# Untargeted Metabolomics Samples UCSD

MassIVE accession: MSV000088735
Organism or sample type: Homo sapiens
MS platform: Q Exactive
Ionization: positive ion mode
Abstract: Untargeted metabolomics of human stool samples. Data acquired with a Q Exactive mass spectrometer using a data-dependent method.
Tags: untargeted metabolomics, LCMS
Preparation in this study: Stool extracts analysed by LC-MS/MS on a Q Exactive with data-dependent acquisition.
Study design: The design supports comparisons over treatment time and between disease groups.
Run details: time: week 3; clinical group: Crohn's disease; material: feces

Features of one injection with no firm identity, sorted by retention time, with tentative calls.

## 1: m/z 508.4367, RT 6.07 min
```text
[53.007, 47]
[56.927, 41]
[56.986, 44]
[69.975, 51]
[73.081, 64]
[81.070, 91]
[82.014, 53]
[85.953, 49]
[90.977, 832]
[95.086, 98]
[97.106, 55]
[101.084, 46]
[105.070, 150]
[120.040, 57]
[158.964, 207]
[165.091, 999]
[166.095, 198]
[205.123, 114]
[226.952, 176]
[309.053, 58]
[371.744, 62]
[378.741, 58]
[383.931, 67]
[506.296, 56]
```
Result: Tentative composition C31H58NO4+. This scan alone may not settle the call. Some main peaks are unassigned, so the spectrum may be mixed.

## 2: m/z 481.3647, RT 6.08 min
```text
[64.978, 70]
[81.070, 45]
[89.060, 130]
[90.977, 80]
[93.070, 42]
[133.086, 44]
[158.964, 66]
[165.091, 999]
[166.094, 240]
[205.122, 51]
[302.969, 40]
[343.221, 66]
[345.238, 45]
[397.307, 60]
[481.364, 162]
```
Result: By mass alone: 165.091 C10H13O2+, 89.060 C4H9O2+. Candidate ion formulas, none certain: C25H54O6P+ (47% of fragment height). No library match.

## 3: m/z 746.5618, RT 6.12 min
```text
[64.978, 79]
[87.044, 143] "C4H7O2+"
[89.060, 999] "C4H9O2+"
[91.891, 152]
[131.070, 71] "C6H11O3+"
[133.086, 736] "C6H13O3+"
[177.112, 66] "C8H17O4+"
[193.887, 69]
```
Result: Likely formula C37H76O13 ([M+NH4]+, ion C37H80NO13+). Likely class: Organooxygen compounds.
Chance of each structure for C37H76O13 [M+NH4]+: CCCCCCCCCCCCCOCCOCCOCCOCCOCCOCCOCCOCCOCCOCCOCCOCCO (46%) | CC(C)CCCCCCCCCCOCCOCCOCCOCCOCCOCCOCCOCCOCCOCCOCCOCCO (4%) | not listed (50%)

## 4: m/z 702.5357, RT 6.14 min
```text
[87.044, 102] "C4H7O2+"
[89.060, 999] "C4H9O2+"
[90.063, 41]
[90.977, 48]
[133.086, 535] "C6H13O3+"
[158.964, 43]
[177.112, 139] "C8H17O4+"
[226.951, 70]
```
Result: [M+NH4]+ of C35H72O12; a weak lead is CCCCCCCCCCCCCOCCOCCOCCOCCOCCOCCOCCOCCOCCOCCOCCO or something close to it. Likely class: Organooxygen compounds.
Chance of each structure for C35H72O12 [M+NH4]+: CCCCCCCCCCCCCOCCOCCOCCOCCOCCOCCOCCOCCOCCOCCOCCO (60%) | not listed (40%)

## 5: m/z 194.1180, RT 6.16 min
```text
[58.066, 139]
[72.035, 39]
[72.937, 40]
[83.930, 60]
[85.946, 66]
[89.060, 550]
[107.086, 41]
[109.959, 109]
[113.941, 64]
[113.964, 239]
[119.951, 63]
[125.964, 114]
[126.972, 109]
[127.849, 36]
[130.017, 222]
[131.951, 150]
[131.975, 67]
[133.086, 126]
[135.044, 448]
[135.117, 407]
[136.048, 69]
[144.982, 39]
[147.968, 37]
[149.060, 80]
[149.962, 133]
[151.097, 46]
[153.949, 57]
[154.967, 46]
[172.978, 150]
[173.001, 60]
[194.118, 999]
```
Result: Tentative composition C11H16NO2+. This scan alone may not settle the call.

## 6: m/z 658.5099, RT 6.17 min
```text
[87.044, 85] "C4H7O2+"
[89.060, 999] "C4H9O2+"
[133.086, 599] "C6H13O3+"
[177.112, 140] "C8H17O4+"
[459.280, 41] "C20H43O11+ (loss of C13H29N)"
```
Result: Likely formula C33H68O11 ([M+NH4]+, ion C33H72NO11+). Likely class: Organooxygen compounds.
Chance of each structure for C33H68O11 [M+NH4]+: C13-Alcohol-10-ethoxylate, CCCCCCCCCCCCCOCCOCCOCCOCCOCCOCCOCCOCCOCCOCCO (23%) | CCCCCCCCCCCC(C)OCCOCCOCCOCCOCCOCCOCCOCCOCCOCCO (20%) | CC(C)CCCCCCCCCCOCCOCCOCCOCCOCCOCCOCCOCCOCCOCCO (5%) | not listed (52%)

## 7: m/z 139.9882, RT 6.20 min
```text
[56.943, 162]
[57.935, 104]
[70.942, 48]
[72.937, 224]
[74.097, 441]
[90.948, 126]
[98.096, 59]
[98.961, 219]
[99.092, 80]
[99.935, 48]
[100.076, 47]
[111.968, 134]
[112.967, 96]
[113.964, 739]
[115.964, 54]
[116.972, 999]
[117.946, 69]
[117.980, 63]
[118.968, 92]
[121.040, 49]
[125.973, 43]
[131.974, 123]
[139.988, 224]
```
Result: Likely inorganic or metal-containing ion.

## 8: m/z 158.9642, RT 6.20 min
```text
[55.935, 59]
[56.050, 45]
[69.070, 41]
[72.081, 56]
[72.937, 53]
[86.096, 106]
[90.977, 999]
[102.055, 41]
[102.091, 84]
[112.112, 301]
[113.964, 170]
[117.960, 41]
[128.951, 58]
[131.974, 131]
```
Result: Likely inorganic or metal-containing ion.
